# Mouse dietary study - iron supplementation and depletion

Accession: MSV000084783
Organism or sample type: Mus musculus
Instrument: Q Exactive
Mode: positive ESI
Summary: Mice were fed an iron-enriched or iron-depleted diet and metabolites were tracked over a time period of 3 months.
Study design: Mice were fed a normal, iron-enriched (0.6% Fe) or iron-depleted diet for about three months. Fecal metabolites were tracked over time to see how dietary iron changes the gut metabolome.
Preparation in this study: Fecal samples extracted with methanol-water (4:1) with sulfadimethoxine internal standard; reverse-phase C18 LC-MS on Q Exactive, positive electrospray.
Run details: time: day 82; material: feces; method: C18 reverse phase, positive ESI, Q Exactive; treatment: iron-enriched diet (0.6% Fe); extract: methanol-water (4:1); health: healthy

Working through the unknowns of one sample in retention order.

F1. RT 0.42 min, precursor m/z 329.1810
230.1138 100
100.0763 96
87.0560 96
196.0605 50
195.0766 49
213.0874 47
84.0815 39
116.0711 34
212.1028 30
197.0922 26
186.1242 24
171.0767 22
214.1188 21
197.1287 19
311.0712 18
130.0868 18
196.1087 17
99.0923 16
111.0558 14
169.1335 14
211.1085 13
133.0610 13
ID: Ranked ion formulas (unconfirmed): C14H25N4O5+ 0.47. Low-mass fragments fit 171.0767 C7H11N2O3+, 130.0868 C6H12NO2+, 116.0711 C5H10NO2+, 111.0558 C5H7N2O+, 100.0763 C5H10NO+, 99.0923 C5H11N2+, 87.0560 C3H7N2O+, 84.0815 C5H10N+. Commonly read as 84.0815 (lysine or pipecolate immonium), though other structures fit.

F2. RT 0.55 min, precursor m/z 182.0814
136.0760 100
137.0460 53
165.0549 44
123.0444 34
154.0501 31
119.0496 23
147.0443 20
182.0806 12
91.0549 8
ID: Likely Tyrosine, NC(Cc1ccc(O)cc1)C(=O)O (C9H11NO3, [M+H]+). Likely class: Carboxylic acids and derivatives. Confidence 0.89.
Ranked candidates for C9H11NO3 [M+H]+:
- Tyrosine, NC(Cc1ccc(O)cc1)C(=O)O: 89%
- none of these: 11%
Peak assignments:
- 91.0549 = C7H7+ benzyl/tropylium
- 119.0496 = C8H7O+ (CH5NO2 lost)
- 123.0444 = C7H7O2+ (C2H5NO lost)
- 136.0760 = C8H10NO+ tyrosine immonium
- 147.0443 = C9H7O2+ (H2O + NH3 lost)
- 154.0501 = C7H8NO3+ (C2H4 lost)
- 165.0549 = C9H9O3+ (NH3 lost)
- 182.0806 = C9H12NO3+ (precursor)

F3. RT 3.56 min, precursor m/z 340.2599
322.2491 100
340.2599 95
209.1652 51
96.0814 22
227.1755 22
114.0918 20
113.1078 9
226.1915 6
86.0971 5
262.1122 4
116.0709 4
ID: Likely O=C1CCCCCNC(=O)CCCCCNC(=O)CCCCCN1 (C18H33N3O3, [M+H]+). Likely class: Lactams. Confidence 0.74.
Ranked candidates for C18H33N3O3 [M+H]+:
- O=C1CCCCCNC(=O)CCCCCNC(=O)CCCCCN1: 74%
- none of these: 26%
Peak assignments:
- 86.0971 = C5H12N+
- 96.0814 = C6H10N+
- 113.1078 = C6H13N2+
- 114.0918 = C6H12NO+
- 116.0709 = C5H10NO2+
- 209.1652 = C12H21N2O+ (C6H13NO2 lost)
- 226.1915 = C12H24N3O+ (C6H10O2 lost)
- 227.1755 = C12H23N2O2+ (C6H11NO lost)
- 322.2491 = C18H32N3O2+ (H2O lost)
- 340.2599 = C18H34N3O3+ (precursor)

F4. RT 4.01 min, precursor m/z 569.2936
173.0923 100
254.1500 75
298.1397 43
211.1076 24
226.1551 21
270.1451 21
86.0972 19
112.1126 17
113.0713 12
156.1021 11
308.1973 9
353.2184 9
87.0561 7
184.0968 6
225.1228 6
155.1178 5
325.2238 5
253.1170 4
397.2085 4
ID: Low-mass fragments fit 173.0923 C7H13N2O3+, 156.1021 C8H14NO2+, 113.0713 C5H9N2O+, 112.1126 C7H14N+, 87.0561 C3H7N2O+, 86.0972 C5H12N+. Commonly read as 86.0972 (leucine or isoleucine immonium), though other structures fit.

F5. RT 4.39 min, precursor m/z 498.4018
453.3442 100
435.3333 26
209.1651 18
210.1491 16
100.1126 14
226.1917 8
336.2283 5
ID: Best ion formula, uncertain: C25H56NO8+. The call may need more than this one scan. Confidence 0.50.
Ranked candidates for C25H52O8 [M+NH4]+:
- CCCCCCCCCCCOCCOCCOCCOCCOCCOCCOCCO: 29%
- none of these: 71%
Peak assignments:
- 210.1491 = C12H20NO2+
- 435.3333 = C23H47O7+ (C2H9NO lost)
- 453.3442 = C23H49O8+ (C2H7N lost)

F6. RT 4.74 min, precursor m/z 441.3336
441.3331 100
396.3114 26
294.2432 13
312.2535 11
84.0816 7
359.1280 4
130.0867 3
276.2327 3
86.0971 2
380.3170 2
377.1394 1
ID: Ranked ion formulas (unconfirmed): C24H45N2O5+ 0.87. Under C24H45N2O5+: fragment formulas: 396.3114 C23H42NO4+, 380.3170 C23H42NO3+, 312.2535 C18H34NO3+, 294.2432 C18H32NO2+, 276.2327 C18H30NO+, 130.0867 C6H12NO2+, 86.0971 C5H12N+, 84.0816 C5H10N+.

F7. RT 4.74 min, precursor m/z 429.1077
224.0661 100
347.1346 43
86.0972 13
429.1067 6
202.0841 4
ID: Ranked ion formulas (unconfirmed): C16H21N4O8S+ 0.40. Low-mass fragments fit 86.0972 C5H12N+.

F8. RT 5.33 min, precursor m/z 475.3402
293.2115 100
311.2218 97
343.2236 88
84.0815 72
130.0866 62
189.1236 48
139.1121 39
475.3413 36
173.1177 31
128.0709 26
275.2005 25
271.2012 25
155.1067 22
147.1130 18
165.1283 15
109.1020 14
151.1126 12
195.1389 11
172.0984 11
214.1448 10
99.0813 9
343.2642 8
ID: Best ion formula, uncertain: C24H47N2O7+. Confidence 0.59.
Peak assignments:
- 84.0815 = C5H10N+
- 99.0813 = C6H11O+
- 109.1020 = C8H13+
- 128.0709 = C6H10NO2+
- 130.0866 = C6H12NO2+
- 139.1121 = C9H15O+
- 147.1130 = C6H15N2O2+
- 151.1126 = C10H15O+
- 155.1067 = C9H15O2+
- 165.1283 = C11H17O+
- 173.1177 = C9H17O3+
- 189.1236 = C8H17N2O3+
- 195.1389 = C12H19O2+
- 214.1448 = C11H20NO3+
- 311.2218 = C18H31O4+ (C6H16N2O3 lost)
- 343.2236 = C17H31N2O5+ (C7H16O2 lost)
- 343.2642 = C23H35O2+ (CH12N2O5 lost)
- 475.3413 = C24H47N2O7+ (precursor)

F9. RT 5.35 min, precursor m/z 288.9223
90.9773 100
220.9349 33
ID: Reads as inorganic or metal-containing ion. Confidence 0.65.

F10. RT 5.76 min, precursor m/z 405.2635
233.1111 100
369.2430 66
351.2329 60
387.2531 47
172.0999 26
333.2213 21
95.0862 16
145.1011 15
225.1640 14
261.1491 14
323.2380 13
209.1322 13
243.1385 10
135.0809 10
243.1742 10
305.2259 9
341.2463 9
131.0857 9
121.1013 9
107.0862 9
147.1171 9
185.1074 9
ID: Likely formula C24H36O5 ([M+H]+, ion C24H37O5+). Likely class: Steroids and steroid derivatives. Confidence 0.81.
Ranked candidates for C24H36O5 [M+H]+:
- 12alpha-hydroxy-3,7-diketocholanic acid, CC(CCC(=O)O)C1CCC2C3C(=O)CC4CC(=O)CCC4(C)C3CC(O)C12C: 15%
- 3alpha,12alpha-Dihydroxy-6-oxo-5beta-chol-7-en-24-oic Acid, CC(CCC(=O)O)C1CCC2C3=CC(=O)C4CC(O)CCC4(C)C3CC(O)C21C: 9%
- 6,7-diketolithocholic acid, CC(CCC(=O)O)C1CCC2C3C(=O)C(=O)C4CC(O)CCC4(C)C3CCC12C: 4%
- 3alpha-Hydroxy-1,7-dioxo-5beta-cholan-24-oic Acid, CC(CCC(=O)O)C1CCC2C3C(=O)CC4CC(O)CC(=O)C4(C)C3CCC12C: 4%
- 2beta,3beta-Dihydroxy-6-oxo-5alpha-chol-7-en-24-oic acid, CC(CCC(=O)O)C1CCC2C3=CC(=O)C4CC(O)C(O)CC4(C)C3CCC21C: 3%
- none of these: 65%
Peak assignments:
- 95.0862 = C7H11+
- 107.0862 = C8H11+
- 121.1013 = C9H13+
- 131.0857 = C10H11+
- 135.0809 = C9H11O+
- 145.1011 = C11H13+
- 147.1171 = C11H15+
- 209.1322 = C16H17+ (C8H20O5 lost)
- 225.1640 = C17H21+ (C7H16O5 lost)
- 243.1385 = C16H19O2+ (C8H18O3 lost)
- 243.1742 = C17H23O+ (C7H14O4 lost)
- 261.1491 = C16H21O3+ (C8H16O2 lost)
- 323.2380 = C23H31O+ (CH6O4 lost)
- 333.2213 = C24H29O+ (H8O4 lost)
- 351.2329 = C24H31O2+ (3 H2O lost)
- 369.2430 = C24H33O3+ (2 H2O lost)
- 387.2531 = C24H35O4+ (H2O lost)

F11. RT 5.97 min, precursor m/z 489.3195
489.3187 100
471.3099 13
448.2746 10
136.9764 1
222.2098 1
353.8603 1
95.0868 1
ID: Best ion formula, uncertain: C27H46NaO6+.

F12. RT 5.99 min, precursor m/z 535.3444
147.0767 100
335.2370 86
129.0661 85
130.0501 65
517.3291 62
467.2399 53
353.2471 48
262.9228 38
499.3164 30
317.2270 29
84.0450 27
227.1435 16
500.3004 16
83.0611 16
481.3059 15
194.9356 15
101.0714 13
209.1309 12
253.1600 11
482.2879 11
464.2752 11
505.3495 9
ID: Low-mass fragments fit 147.0767 C5H11N2O3+, 130.0501 C5H8NO3+, 129.0661 C5H9N2O2+, 101.0714 C4H9N2O+, 84.0450 C4H6NO+, 83.0611 C4H7N2+. Commonly read as 84.0450 (glutamate or glutamine fragment), though other structures fit.

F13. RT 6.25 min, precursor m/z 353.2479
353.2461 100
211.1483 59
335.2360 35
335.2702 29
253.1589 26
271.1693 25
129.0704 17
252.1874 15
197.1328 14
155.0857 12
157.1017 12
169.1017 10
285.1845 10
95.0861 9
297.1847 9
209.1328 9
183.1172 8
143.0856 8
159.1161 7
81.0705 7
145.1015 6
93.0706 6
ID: Low-mass fragments fit 169.1017 C13H13+, 157.1017 C12H13+, 155.0857 C12H11+, 145.1015 C11H13+, 143.0856 C11H11+, 129.0704 C10H9+, 95.0861 C7H11+, 93.0706 C7H9+, 81.0705 C6H9+.

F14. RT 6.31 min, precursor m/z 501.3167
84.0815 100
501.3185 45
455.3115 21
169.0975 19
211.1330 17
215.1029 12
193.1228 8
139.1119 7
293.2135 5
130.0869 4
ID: Ranked ion formulas (unconfirmed): C25H45N2O8+ 0.77. Top candidate: [M+H]+ of C25H44N2O8. Under C25H45N2O8+: fragment formulas: 455.3115 C24H43N2O6+, 215.1029 C9H15N2O4+, 211.1330 C12H19O3+, 193.1228 C12H17O2+, 169.0975 C8H13N2O2+, 139.1119 C9H15O+, 130.0869 C6H12NO2+, 84.0815 C5H10N+. Losses from the precursor: CH2O2 to 455.3115.

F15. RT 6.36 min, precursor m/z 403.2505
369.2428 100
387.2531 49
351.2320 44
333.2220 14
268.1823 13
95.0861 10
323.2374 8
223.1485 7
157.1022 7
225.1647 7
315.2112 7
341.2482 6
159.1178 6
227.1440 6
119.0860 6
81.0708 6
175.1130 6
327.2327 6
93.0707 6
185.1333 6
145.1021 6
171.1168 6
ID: The ion is C24H35O5+.

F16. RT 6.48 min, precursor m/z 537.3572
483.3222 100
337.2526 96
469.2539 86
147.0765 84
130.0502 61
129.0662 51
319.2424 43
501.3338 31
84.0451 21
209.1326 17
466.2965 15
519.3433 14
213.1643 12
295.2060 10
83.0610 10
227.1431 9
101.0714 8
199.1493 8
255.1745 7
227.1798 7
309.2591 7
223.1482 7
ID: Low-mass fragments fit 147.0765 C5H11N2O3+, 130.0502 C5H8NO3+, 129.0662 C5H9N2O2+, 101.0714 C4H9N2O+, 84.0451 C4H6NO+, 83.0610 C4H7N2+. Commonly read as 84.0451 (glutamate or glutamine fragment), though other structures fit.

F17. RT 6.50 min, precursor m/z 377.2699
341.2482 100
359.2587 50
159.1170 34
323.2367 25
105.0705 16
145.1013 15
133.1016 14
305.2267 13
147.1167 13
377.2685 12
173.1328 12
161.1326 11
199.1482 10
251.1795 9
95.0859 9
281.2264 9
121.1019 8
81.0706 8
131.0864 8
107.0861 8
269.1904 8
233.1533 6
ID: [M+H-H2O]+ of C23H38O5; best candidate, uncertain: Norcholic acid, CC(CC(=O)O)C1CCC2C3C(O)CC4CC(O)CCC4(C)C3CC(O)C12C. Likely class: Steroids and steroid derivatives. Confidence 0.57.
Ranked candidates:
- Norcholic acid, CC(CC(=O)O)C1CCC2C3C(O)CC4CC(O)CCC4(C)C3CC(O)C12C as [M+H-H2O]+: 57%
- Noravicholic acid, CC(CC(=O)O)C1C(O)CC2C3C(O)CC4CC(O)CCC4(C)C3CCC21C as [M+H-H2O]+: 6%
- CC(CC(=O)O)C1CCC2C3C=CC4CC(O)CCC4(C)C3CC(O)C12C as [M+H]+: 5%
- Norhyocholic acid, CC(CC(=O)O)C1CCC2C3C(O)C(O)C4CC(O)CCC4(C)C3CCC12C as [M+H-H2O]+: 3%
- none of these: 29%
Peak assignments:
- 81.0706 = C6H9+
- 95.0859 = C7H11+
- 105.0705 = C8H9+
- 107.0861 = C8H11+
- 121.1019 = C9H13+
- 131.0864 = C10H11+
- 133.1016 = C10H13+
- 145.1013 = C11H13+
- 147.1167 = C11H15+
- 159.1170 = C12H15+
- 161.1326 = C12H17+
- 173.1328 = C13H17+
- 199.1482 = C15H19+ (C8H18O4 lost)
- 281.2264 = C21H29+ (C2H8O4 lost)
- 305.2267 = C23H29+ (H8O4 lost)
- 323.2367 = C23H31O+ (3 H2O lost)
- 341.2482 = C23H33O2+ (2 H2O lost)
- 359.2587 = C23H35O3+ (H2O lost)
- 377.2685 = C23H37O4+ (precursor)

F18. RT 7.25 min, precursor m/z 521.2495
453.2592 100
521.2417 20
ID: Ranked ion formulas (unconfirmed): C26H37N2O9+ 0.43.

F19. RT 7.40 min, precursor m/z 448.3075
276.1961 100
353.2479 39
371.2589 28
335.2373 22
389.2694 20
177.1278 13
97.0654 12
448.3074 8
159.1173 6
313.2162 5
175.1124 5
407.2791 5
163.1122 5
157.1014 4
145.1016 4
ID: The ion is C26H42NO5+. A better scan would help confirm this. Confidence 0.93.
Peak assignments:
- 97.0654 = C6H9O+
- 145.1016 = C11H13+
- 157.1014 = C12H13+
- 159.1173 = C12H15+
- 163.1122 = C11H15O+
- 175.1124 = C12H15O+
- 177.1278 = C12H17O+
- 276.1961 = C17H26NO2+ (C9H16O3 lost)
- 313.2162 = C21H29O2+ (C5H13NO3 lost)
- 335.2373 = C24H31O+ (C2H11NO4 lost)
- 353.2479 = C24H33O2+ (C2H9NO3 lost)
- 371.2589 = C24H35O3+ (C2H7NO2 lost)
- 389.2694 = C24H37O4+ (C2H5NO lost)
- 407.2791 = C24H39O5+ (C2H3N lost)
- 448.3074 = C26H42NO5+ (precursor)

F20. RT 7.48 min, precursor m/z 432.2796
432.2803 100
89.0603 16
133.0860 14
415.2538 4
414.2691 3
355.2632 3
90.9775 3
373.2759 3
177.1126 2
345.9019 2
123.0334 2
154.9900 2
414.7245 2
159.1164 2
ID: Likely Nonaethylene glycol, OCCOCCOCCOCCOCCOCCOCCOCCOCCO (C18H38O10, [M+NH4]+). Likely class: Organooxygen compounds. Confidence 0.83.
Ranked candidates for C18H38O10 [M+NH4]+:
- Nonaethylene glycol, OCCOCCOCCOCCOCCOCCOCCOCCOCCO: 83%
- none of these: 17%
Peak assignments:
- 89.0603 = C4H9O2+ (piece *CCOCCO)
- 133.0860 = C6H13O3+ (piece *CCOCCOCCO)
- 159.1164 = C12H15+
- 177.1126 = C8H17O4+ (piece *CCOCCOCCOCCO)
- 415.2538 = C18H39O10+ (NH3 lost)
- 432.2803 = C18H42NO10+ (precursor)

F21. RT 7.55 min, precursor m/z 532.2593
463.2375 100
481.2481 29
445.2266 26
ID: No confident match or formula.

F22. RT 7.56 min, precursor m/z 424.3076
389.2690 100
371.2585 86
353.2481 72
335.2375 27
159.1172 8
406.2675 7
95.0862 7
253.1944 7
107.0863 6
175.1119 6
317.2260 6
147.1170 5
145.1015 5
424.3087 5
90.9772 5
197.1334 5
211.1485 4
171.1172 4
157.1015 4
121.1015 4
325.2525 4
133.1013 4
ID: Likely CC(CCC(=O)O)C1CCC2C3C(=O)C(O)C4CC(O)CCC4(C)C3CCC12C or a close isomer (C24H38O5, [M+NH4]+). Likely class: Steroids and steroid derivatives. Confidence 0.74.
Ranked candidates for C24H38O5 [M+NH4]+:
- CC(CCC(=O)O)C1CCC2C3C(=O)C(O)C4CC(O)CCC4(C)C3CCC12C: 14%
- none of these: 86%
Peak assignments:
- 95.0862 = C7H11+
- 107.0863 = C8H11+
- 121.1015 = C9H13+
- 133.1013 = C10H13+
- 145.1015 = C11H13+
- 147.1170 = C11H15+
- 157.1015 = C12H13+
- 159.1172 = C12H15+
- 171.1172 = C13H15+
- 175.1119 = C12H15O+
- 197.1334 = C15H17+
- 211.1485 = C16H19+
- 325.2525 = C23H33O+ (CH9NO4 lost)
- 335.2375 = C24H31O+ (H11NO4 lost)
- 353.2481 = C24H33O2+ (H9NO3 lost)
- 371.2585 = C24H35O3+ (2 H2O + NH3 lost)
- 389.2690 = C24H37O4+ (H2O + NH3 lost)
- 424.3087 = C24H42NO5+ (precursor)
